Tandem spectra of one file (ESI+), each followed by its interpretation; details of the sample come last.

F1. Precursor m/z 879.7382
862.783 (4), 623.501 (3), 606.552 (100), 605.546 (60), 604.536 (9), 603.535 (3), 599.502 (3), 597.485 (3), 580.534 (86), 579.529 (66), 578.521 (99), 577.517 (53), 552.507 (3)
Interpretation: Ion formula probably C55H100NaO6+. The call may need more than this one scan. Retention time: 728 s.

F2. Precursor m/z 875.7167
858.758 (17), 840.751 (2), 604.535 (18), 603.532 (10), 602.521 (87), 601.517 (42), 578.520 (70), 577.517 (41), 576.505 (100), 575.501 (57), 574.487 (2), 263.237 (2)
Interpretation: Ion formula probably C55H96NaO6+. Retention time: 730 s.

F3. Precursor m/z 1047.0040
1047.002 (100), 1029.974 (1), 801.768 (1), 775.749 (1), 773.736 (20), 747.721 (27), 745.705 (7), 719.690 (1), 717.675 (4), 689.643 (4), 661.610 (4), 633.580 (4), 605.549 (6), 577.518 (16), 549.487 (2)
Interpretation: Ion C67H132NO6+, likely [M+NH4]+ of C67H128O6; structure open. Retention time: 744 s.
Fragment ions: 1047.002 C67H132NO6+ precursor | 801.768 C53H101O4+ | 775.749 C51H99O4+ | 773.736 C51H97O4+ | 747.721 C49H95O4+ | 745.705 C49H93O4+ | 717.675 C47H89O4+ | 689.643 C45H85O4+ | 661.610 C43H81O4+ | 633.580 C41H77O4+ | 605.549 C39H73O4+ | 577.518 C37H69O4+

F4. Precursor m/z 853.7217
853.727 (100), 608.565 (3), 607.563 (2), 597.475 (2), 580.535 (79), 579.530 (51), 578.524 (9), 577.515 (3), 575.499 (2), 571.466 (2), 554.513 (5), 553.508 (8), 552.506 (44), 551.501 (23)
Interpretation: Ion formula probably C53H98NaO6+. The call may need more than this one scan. Retention time: 749 s.

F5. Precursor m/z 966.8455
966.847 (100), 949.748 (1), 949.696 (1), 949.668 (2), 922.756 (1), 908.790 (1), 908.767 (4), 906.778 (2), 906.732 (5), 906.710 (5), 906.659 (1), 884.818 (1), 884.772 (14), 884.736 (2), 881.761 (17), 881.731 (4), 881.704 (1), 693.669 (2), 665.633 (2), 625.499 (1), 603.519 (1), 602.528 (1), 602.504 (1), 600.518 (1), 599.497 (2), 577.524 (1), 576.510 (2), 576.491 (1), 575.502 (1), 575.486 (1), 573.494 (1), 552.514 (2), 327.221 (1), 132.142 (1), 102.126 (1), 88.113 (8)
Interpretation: Ion formula probably C62H112NO6+. Likely class: Glycerolipids. Retention time: 753 s.
Fragment ions: 966.847 C62H112NO6+ precursor | 908.767 C58H102NO6+ (C4H10 lost) | 884.818 C61H106NO2+ (CH6O4 lost) | 884.772 C56H102NO6+ (C6H10 lost) | 881.761 C57H101O6+ (C5H11N lost) | 600.518 C35H70NO6+ | 577.524 C37H69O4+ | 576.510 C40H66NO+ | 575.502 C37H67O4+ | 573.494 C37H65O4+ | 552.514 C38H66NO+

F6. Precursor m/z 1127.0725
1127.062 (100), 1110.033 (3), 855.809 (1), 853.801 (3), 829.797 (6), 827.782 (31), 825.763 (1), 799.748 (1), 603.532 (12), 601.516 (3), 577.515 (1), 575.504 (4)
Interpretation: Ion formula probably C73H140NO6+. Retention time: 771 s.
Fragment ions: 1127.062 C73H140NO6+ precursor | 853.801 C57H105O4+ | 829.797 C55H105O4+ | 827.782 C55H103O4+

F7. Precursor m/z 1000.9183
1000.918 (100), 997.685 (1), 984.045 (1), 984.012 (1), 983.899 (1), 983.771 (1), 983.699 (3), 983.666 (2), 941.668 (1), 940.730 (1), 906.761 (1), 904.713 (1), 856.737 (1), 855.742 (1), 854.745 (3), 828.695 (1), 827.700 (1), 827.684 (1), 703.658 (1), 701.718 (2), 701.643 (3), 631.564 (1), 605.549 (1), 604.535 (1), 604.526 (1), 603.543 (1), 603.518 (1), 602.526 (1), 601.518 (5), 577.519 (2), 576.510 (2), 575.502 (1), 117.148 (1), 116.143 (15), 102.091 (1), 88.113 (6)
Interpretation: Ion formula probably C64H122NO6+. Retention time: 777 s.
Fragment ions: 1000.918 C64H122NO6+ precursor | 983.899 C64H119O6+ (NH3 lost) | 703.658 C46H87O4+ | 701.718 C48H93O2+ | 701.643 C46H85O4+ | 631.564 C41H75O4+ | 605.549 C39H73O4+ | 604.535 C38H70NO4+ | 604.526 C38H70NO4+ | 601.518 C39H69O4+ | 577.519 C37H69O4+ | 575.502 C37H67O4+

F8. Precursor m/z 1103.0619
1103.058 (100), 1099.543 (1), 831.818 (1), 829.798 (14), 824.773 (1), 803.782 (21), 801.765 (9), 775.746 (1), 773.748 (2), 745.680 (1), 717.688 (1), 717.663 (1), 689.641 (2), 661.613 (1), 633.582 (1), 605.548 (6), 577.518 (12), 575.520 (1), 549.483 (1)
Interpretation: Ion formula probably C71H140NO6+. Retention time: 798 s.
Fragment ions: 1103.058 C71H140NO6+ precursor | 831.818 C55H107O4+ | 829.798 C55H105O4+ | 824.773 C51H102NO6+ | 803.782 C53H103O4+ | 801.765 C53H101O4+ | 689.641 C45H85O4+ | 661.613 C43H81O4+ | 633.582 C41H77O4+

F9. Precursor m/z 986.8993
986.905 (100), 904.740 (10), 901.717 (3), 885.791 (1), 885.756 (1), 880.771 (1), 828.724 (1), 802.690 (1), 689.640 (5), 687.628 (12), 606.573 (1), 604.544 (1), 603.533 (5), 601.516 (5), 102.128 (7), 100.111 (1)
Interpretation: Small ions: 102.128 C6H16N+, 100.111 C6H14N+. Formula: undetermined. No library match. Retention time: 951 s.

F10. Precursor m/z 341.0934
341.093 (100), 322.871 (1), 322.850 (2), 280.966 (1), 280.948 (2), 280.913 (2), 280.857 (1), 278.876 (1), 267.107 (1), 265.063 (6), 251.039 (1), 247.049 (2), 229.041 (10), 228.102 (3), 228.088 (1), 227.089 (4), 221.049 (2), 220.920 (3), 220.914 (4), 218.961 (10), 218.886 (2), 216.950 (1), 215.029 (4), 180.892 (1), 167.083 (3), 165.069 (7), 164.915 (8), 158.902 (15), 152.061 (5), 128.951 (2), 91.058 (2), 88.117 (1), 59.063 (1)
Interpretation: Ion C19H18O4P+, likely [M+H]+ of C19H17O4P; structure open. Retention time: 1072 s.

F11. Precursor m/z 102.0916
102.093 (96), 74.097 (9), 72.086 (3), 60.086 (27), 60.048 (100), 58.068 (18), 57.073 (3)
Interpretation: Ion formula probably C5H12NO+. Retention time: 1073 s.

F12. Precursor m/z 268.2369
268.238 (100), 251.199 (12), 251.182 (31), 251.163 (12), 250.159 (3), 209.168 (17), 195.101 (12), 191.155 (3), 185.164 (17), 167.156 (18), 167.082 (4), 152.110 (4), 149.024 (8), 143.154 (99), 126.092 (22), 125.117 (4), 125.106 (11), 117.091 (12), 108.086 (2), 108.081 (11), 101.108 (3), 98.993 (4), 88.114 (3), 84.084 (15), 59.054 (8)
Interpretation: Small ions: 143.154 C8H19N2+. Formula: undetermined. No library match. Retention time: 1074 s.

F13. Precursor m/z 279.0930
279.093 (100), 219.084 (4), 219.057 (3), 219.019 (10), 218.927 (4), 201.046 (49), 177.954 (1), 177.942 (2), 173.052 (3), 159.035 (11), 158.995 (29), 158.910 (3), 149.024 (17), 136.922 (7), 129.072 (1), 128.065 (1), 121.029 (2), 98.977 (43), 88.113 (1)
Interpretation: [M+H]+ of C18H15OP: Triphenylphosphine oxide, O=P(c1ccccc1)(c1ccccc1)c1ccccc1, or an isomer much like it. Retention time: 1075 s.

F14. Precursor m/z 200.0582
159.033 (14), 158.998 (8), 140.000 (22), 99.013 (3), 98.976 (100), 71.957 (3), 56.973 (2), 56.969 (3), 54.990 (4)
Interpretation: Likely calcium adduct ion: CaC7H14NO3+. Retention time: 1078 s.

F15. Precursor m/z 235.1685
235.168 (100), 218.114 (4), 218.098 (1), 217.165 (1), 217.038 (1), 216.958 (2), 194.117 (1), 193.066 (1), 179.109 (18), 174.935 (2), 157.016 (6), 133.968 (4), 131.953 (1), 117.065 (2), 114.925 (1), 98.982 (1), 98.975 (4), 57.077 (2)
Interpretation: Ion formula probably C15H23O2+. A better scan would help confirm this. Retention time: 1080 s.

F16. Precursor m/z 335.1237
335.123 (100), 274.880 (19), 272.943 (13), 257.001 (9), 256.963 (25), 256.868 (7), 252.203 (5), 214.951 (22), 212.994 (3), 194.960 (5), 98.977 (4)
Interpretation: Composition C19H20NaO4+; not identified further. Another ion of the same compound would help confirm this. Retention time: 1081 s.

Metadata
Species: Homo sapiens
This injection: method: positive ion mode; treatment: vehicle control (untreated); material: white adipose tissue
Study: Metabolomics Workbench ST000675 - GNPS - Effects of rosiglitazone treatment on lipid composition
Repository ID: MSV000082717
